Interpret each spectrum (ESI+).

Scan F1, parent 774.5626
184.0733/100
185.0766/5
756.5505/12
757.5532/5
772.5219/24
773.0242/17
Composition C42H81NO9P+; not identified further. Likely class: Glycerophospholipids. A better scan would help confirm this. Observed at 9.1 min.

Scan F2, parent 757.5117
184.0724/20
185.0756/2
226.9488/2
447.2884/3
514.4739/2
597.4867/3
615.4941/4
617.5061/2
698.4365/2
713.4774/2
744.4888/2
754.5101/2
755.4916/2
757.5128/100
Ion formula probably C40H74N2O9P+. A better scan would help confirm this. Observed at 9.4 min.

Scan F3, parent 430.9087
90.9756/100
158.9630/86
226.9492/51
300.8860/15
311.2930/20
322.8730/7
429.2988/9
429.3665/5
Likely inorganic or metal-containing ion. Observed at 9.5 min.

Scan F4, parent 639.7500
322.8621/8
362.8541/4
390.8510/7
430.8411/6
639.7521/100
Likely inorganic or metal-containing ion. Observed at 9.5 min.

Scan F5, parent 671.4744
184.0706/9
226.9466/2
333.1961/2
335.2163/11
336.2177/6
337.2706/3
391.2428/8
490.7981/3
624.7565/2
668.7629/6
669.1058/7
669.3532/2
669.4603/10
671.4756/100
Ranked ion formulas (unconfirmed): C34H69N2NaO7P+ (score 0.32, explains 66%). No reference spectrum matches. Observed at 9.6 min.

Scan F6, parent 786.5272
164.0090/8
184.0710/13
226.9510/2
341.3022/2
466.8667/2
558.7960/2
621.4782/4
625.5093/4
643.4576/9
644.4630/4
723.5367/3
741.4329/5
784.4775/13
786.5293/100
Main product ions: 625.5093 C37H69O7+, 621.4782 C37H65O7+. Ion formula probably C42H77NO10P+. Observed at 9.6 min.

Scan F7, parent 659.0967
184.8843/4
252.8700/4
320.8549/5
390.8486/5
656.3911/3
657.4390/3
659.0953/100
Likely inorganic or metal-containing ion. Observed at 9.7 min.

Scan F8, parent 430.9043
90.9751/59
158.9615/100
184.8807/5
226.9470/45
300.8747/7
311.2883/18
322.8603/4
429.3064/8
Likely inorganic or metal-containing ion. Observed at 9.8 min.

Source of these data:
Species: Mus musculus
Mass spectrometer: impact
Preparation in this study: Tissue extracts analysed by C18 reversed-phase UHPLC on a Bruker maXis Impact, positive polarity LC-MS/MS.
Sample metadata: method: C18 RP-UHPLC positive maXis Impact; treatment: Trichomonas colonization; material: vagina
